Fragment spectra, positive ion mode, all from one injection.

Spectrum(title="S1", precursor_mz=357.1693, mass_to_charge=np.array([234.0837, 233.0803, 215.7968, 208.0696, 194.0528, 193.0494, 178.1307, 177.1271, 166.1306, 165.1273, 165.0543, 160.1205, 159.1163, 148.1198, 147.1172, 124.0838, 123.0803, 110.0684, 109.0649, 108.0888, 107.0854, 81.0699]), relInt=np.array([53, 27, 43, 24, 904, 999, 41, 39, 240, 231, 27, 68, 63, 109, 97, 63, 94, 36, 73, 73, 124, 42]), assignment=["", "", "", "", "", "C10H9O4+ (loss of C11H16O)", "", "", "", "C11H17O+ (loss of C10H8O4)", "", "", "C12H15+ (loss of C9H10O5)", "", "C11H15+", "", "C8H11O+", "", "C7H9O+", "", "C8H11+", "C6H9+"])
-> Best ion formula, uncertain: C21H25O5+.
Candidates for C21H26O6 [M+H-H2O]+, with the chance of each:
- CC(=CCc1c(O)c(C)c2c(c1O)C(=O)OC2)CCC=C(C)CCC(=O)O: 12%
- other: 88%

Spectrum(title="S2", precursor_mz=267.1589, mass_to_charge=np.array([249.1276, 239.1426, 231.1377, 225.1275, 225.0912, 221.1533, 221.1319, 213.1270, 211.1478, 211.1116, 203.1424, 197.0962, 185.1324, 175.1483, 169.1012, 163.0748, 121.1007, 121.0649, 109.0650, 95.0853, 93.0699, 81.0699]), relInt=np.array([78, 606, 999, 397, 490, 118, 140, 160, 547, 195, 268, 217, 81, 67, 138, 65, 70, 218, 61, 154, 204, 142]), assignment=["", "", "C15H19O2+ (loss of 2 H2O)", "", "", "C14H21O2+ (loss of CH2O2)", "", "C15H17O+ (loss of 3 H2O)", "", "", "C14H19O+ (loss of CH2O2 + H2O)", "C14H13O+ (loss of CH10O3)", "C14H17+ (loss of CH6O4)", "C13H19+ (loss of C2H4O4)", "C13H13+ (loss of C2H10O4)", "C10H11O2+ (loss of C5H12O2)", "C9H13+ (loss of C6H10O4)", "C8H9O+ (loss of C7H14O3)", "C7H9O+ (loss of C8H14O3)", "C7H11+ (loss of C8H12O4)", "C7H9+ (loss of C8H14O4)", "C6H9+ (loss of C9H14O4)"])
-> Ion C15H23O4+, likely [M+H]+ of C15H22O4; structure open.

Spectrum(title="S3", precursor_mz=375.1796, mass_to_charge=np.array([233.0806, 207.0650, 193.0493, 177.1273, 165.1273, 165.0546, 159.1167, 147.1167, 123.1168, 123.0803, 109.0647, 107.0854, 95.0855, 85.0648, 81.0699]), relInt=np.array([170, 25, 999, 35, 195, 27, 47, 79, 21, 49, 66, 71, 22, 25, 43]), assignment=["C13H13O4+ (loss of C8H14O2)", "", "C10H9O4+ (loss of C11H18O2)", "", "C11H17O+", "", "C12H15+", "C11H15+", "", "C8H11O+", "C7H9O+", "C8H11+", "", "", "C6H9+"])
-> [M+H]+ of C21H26O6; best candidate, uncertain: CC(=CCc1c(O)c(C)c2c(c1O)C(=O)OC2)CCC=C(C)CCC(=O)O.
Candidates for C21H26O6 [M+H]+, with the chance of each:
- CC(=CCc1c(O)c(C)c2c(c1O)C(=O)OC2)CCC=C(C)CCC(=O)O: 66%
- other: 34%

Spectrum(title="S4", precursor_mz=739.2430, mass_to_charge=np.array([419.1330, 404.1097, 389.0862, 386.0991, 371.0758, 361.0916, 141.0545, 117.0545, 109.0283]), relInt=np.array([999, 378, 441, 59, 31, 21, 55, 51, 25]), assignment=["C21H23O9+", "C20H20O9+•", "C19H17O9+", "", "", "", "C7H9O3+", "C5H9O3+", ""])
-> Tentatively COC(=O)CC(C)(O)CC(=O)OCC1OC(Oc2c(-c3ccc(OC)c(OC)c3)oc3c(OC)c(OC)c(OC)c(OC)c3c2=O)C(O)C(O)C1O or a related isomer (C34H42O18, [M+H]+).
Candidates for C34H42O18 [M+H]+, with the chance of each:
- COC(=O)CC(C)(O)CC(=O)OCC1OC(Oc2c(-c3ccc(OC)c(OC)c3)oc3c(OC)c(OC)c(OC)c(OC)c3c2=O)C(O)C(O)C1O: 24%
- COC(=O)CC(C)(O)CC(=O)OC1C(CO)OC(Oc2c(-c3ccc(OC)c(OC)c3)oc3c(OC)c(OC)c(OC)c(OC)c3c2=O)C(O)C1O: 9%
- other: 67%

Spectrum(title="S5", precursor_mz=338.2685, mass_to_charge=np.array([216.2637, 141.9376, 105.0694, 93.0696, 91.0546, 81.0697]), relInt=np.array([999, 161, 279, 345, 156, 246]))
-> Best ion formula, uncertain: C20H36NO3+. Some main peaks are unassigned, so the spectrum may be mixed.

Spectrum(title="S6", precursor_mz=349.2006, mass_to_charge=np.array([349.2041, 313.1797, 295.1693, 292.8422, 285.1835, 271.1686, 267.1736, 217.8213, 207.1016, 201.1276, 199.1129, 189.1284, 189.0909, 187.1116, 181.0863, 173.1321, 173.0968, 147.1168, 145.1014, 137.0955, 133.1007, 95.0855]), relInt=np.array([360, 999, 354, 201, 356, 460, 258, 407, 340, 358, 210, 261, 389, 399, 724, 282, 305, 256, 216, 457, 209, 238]), assignment=["precursor", "C20H25O3+ (loss of 2 H2O)", "C20H23O2+ (loss of 3 H2O)", "", "", "C18H23O2+ (loss of C2H6O3)", "C19H23O+ (loss of CH6O4)", "", "C12H15O3+ (loss of C8H14O2)", "C14H17O+ (loss of C6H12O4)", "", "", "C12H13O2+ (loss of C8H16O3)", "C13H15O+ (loss of C7H14O4)", "C10H13O3+ (loss of C10H16O2)", "C13H17+ (loss of C7H12O5)", "C12H13O+ (loss of C8H16O4)", "C11H15+", "C11H13+", "C9H13O+", "C10H13+", "C7H11+"])
-> Best ion formula, uncertain: C20H29O5+.

Spectrum(title="S7", precursor_mz=321.2421, mass_to_charge=np.array([301.1235, 161.1327, 147.1175, 125.0967, 122.9127, 121.1013, 109.1016, 107.0853, 93.0696, 91.1202, 81.0700, 80.0926]), relInt=np.array([495, 712, 590, 605, 515, 572, 492, 999, 639, 495, 889, 503]), assignment=["", "C12H17+ (loss of C8H16O3)", "C11H15+ (loss of C9H18O3)", "C8H13O+ (loss of C12H20O2)", "", "C9H13+", "C8H13+", "C8H11+", "C7H9+", "", "C6H9+", ""])
-> Best ion formula, uncertain: C20H33O3+.

Spectrum(title="S8", precursor_mz=375.1800, mass_to_charge=np.array([233.0806, 207.0659, 193.0494, 170.0200, 165.1273, 147.1163, 124.9991, 123.0816, 112.1469, 107.0856, 81.0699]), relInt=np.array([154, 34, 999, 30, 193, 51, 25, 36, 27, 52, 36]), assignment=["C13H13O4+ (loss of C8H14O2)", "", "C10H9O4+ (loss of C11H18O2)", "", "C11H17O+", "C11H15+", "", "", "", "C8H11+", ""])
-> [M+H]+ of C21H26O6; best candidate, uncertain: CC(=CCc1c(O)c(C)c2c(c1O)C(=O)OC2)CCC=C(C)CCC(=O)O.
Candidates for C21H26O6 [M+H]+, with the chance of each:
- CC(=CCc1c(O)c(C)c2c(c1O)C(=O)OC2)CCC=C(C)CCC(=O)O: 65%
- other: 35%

Spectrum(title="S9", precursor_mz=320.2791, mass_to_charge=np.array([221.1259, 216.8833, 133.1014, 119.0853, 109.1011, 107.0853, 105.0699, 97.1014, 95.9151, 95.0857, 93.0699, 91.0543, 83.0857, 81.0698, 79.0537, 69.0700, 67.0543, 57.0701, 55.0545]), relInt=np.array([54, 52, 56, 254, 109, 104, 113, 102, 44, 436, 176, 63, 424, 563, 70, 999, 257, 105, 894]), assignment=["", "", "C10H13+ (loss of C7H25NO4)", "C9H11+", "C8H13+", "C8H11+", "C8H9+", "C7H13+", "", "C7H11+", "C7H9+", "C7H7+", "C6H11+", "C6H9+", "C6H7+", "C5H9+", "C5H7+", "C4H9+", "C4H7+"])
-> Tentatively 9,17-dihydroxyheptadecanoic acid, O=C(O)CCCCCCCC(O)CCCCCCCCO or a related isomer (C17H34O4, [M+NH4]+).
Candidates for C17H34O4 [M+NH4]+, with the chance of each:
- 9,17-dihydroxyheptadecanoic acid, O=C(O)CCCCCCCC(O)CCCCCCCCO: 28%
- 10,17-dihydroxyheptadecanoic acid, O=C(O)CCCCCCCCC(O)CCCCCCCO: 7%
- 8,17-dihydroxyheptadecanoic acid, O=C(O)CCCCCCC(O)CCCCCCCCCO: 5%
- 3,17-dihydroxymargaric acid, O=C(O)CC(O)CCCCCCCCCCCCCCO: 5%
- other: 55%
